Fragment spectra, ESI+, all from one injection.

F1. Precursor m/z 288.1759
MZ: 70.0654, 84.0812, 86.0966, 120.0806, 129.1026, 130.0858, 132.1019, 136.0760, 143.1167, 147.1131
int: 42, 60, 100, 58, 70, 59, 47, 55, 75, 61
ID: Low-mass fragments fit 147.1131 C6H15N2O2+, 132.1019 C6H14NO2+, 129.1026 C6H13N2O+, 86.0966 C5H12N+, 84.0812 C5H10N+, 70.0654 C4H8N+. Commonly read as 86.0966 (leucine or isoleucine immonium), 84.0812 (lysine or pipecolate immonium), 70.0654 (proline immonium), though other structures fit. No confident formula. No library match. RT 2.7 min.

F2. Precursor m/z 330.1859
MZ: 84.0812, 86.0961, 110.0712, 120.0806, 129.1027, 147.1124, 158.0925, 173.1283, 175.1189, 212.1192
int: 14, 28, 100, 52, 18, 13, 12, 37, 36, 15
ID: Low-mass fragments fit 173.1283 C8H17N2O2+, 158.0925 C6H12N3O2+, 147.1124 C6H15N2O2+, 129.1027 C6H13N2O+, 110.0712 C5H8N3+, 86.0961 C5H12N+, 84.0812 C5H10N+. Commonly read as 110.0712 (histidine immonium), 86.0961 (leucine or isoleucine immonium), though other structures fit. No confident formula. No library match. RT 2.6 min.

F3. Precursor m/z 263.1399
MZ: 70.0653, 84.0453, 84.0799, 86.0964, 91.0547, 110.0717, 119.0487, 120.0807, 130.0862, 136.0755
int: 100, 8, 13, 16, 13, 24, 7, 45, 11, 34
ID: Best ion formula, uncertain: C14H19N2O3+. RT 2.7 min.
Candidates for C14H18N2O3 [M+H]+, with the chance of each: Prolylyphenylalanine, O=C(O)C(Cc1ccccc1)NC(=O)C1CCCN1 (36%) | none of these (64%)
Peaks: 70.0653 C4H8N+ | 84.0453 C4H6NO+ | 84.0799 C5H10N+ | 86.0964 C5H12N+ | 91.0547 C7H7+ | 119.0487 C8H7O+ | 130.0862 C6H12NO2+ | 136.0755 C8H10NO+

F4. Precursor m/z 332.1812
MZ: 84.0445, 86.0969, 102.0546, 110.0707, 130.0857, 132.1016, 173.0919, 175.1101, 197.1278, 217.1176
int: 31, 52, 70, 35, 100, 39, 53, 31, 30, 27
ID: C14H26N3O6+; most likely C14H25N3O6 as [M+H]+. No structure assigned. RT 2.7 min.
Peaks: 84.0445 C4H6NO+ | 86.0969 C5H12N+ | 102.0546 C4H8NO2+ | 110.0707 C5H8N3+ | 130.0857 C6H12NO2+ | 132.1016 C6H14NO2+ | 173.0919 C7H13N2O3+ | 175.1101 C10H13N3+• | 197.1278 C10H17N2O2+ | 217.1176 C9H17N2O4+

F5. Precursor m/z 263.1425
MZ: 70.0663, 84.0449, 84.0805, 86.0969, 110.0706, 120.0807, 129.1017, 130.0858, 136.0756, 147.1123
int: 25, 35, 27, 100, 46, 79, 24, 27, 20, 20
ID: [M+H]+ of C11H22N2O3S; a weak lead is Leu-met, CSCCC(NC(=O)C(N)CC(C)C)C(=O)O or something close to it. Likely class: Carboxylic acids and derivatives. RT 2.7 min.
Peaks: 84.0449 C4H6NO+ | 84.0805 C5H10N+ | 86.0969 C5H12N+ | 129.1017 C6H13N2O+ | 130.0858 C6H12NO2+ | 136.0756 C8H10NO+ | 147.1123 C6H15N2O2+

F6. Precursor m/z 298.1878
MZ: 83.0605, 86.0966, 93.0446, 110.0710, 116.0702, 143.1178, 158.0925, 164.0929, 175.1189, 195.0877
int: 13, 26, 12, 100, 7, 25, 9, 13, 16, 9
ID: Best ion formula, uncertain: C13H24N5O3+. This spectrum alone may not be enough to confirm it. RT 2.7 min.
Peaks: 83.0605 C4H7N2+ | 86.0966 C5H12N+ | 93.0446 C5H5N2+ | 110.0710 C5H8N3+ | 116.0702 C5H10NO2+ | 143.1178 C7H15N2O+ | 158.0925 C6H12N3O2+ | 164.0929 C7H10N5+ | 175.1189 C6H15N4O2+ | 195.0877 C8H11N4O2+

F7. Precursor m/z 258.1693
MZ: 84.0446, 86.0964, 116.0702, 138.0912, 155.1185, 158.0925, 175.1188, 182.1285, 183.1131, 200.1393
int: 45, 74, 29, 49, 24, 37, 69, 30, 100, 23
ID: Best ion formula, uncertain: C13H24NO4+. This spectrum alone may not be enough to confirm it. RT 2.6 min.

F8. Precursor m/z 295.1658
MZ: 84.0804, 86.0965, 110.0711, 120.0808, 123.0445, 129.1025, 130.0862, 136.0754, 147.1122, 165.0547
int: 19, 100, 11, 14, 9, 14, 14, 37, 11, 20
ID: [M+H]+ of C15H22N2O4; a weak lead is H-Leu-Tyr-OH, CC(C)CC(N)C(=O)NC(Cc1ccc(O)cc1)C(=O)O or something close to it. RT 2.7 min.
Candidates for C15H22N2O4 [M+H]+, with the chance of each: H-Leu-Tyr-OH, CC(C)CC(N)C(=O)NC(Cc1ccc(O)cc1)C(=O)O (54%) | Ile-Tyr, CCC(C)C(N)C(=O)NC(Cc1ccc(O)cc1)C(=O)O (9%) | none of these (37%)
Peaks: 84.0804 C5H10N+ | 86.0965 C5H12N+ | 123.0445 C7H7O2+ | 129.1025 C6H13N2O+ | 130.0862 C6H12NO2+ | 136.0754 C8H10NO+ | 147.1122 C6H15N2O2+ | 165.0547 C9H9O3+

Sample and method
Species: Mus musculus
Instrument: maXis
Preparation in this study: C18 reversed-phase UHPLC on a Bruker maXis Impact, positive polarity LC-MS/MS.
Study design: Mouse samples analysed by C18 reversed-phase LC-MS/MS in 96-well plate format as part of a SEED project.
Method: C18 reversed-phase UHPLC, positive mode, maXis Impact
Dataset: SEED - select analysis files
Tags: SEED
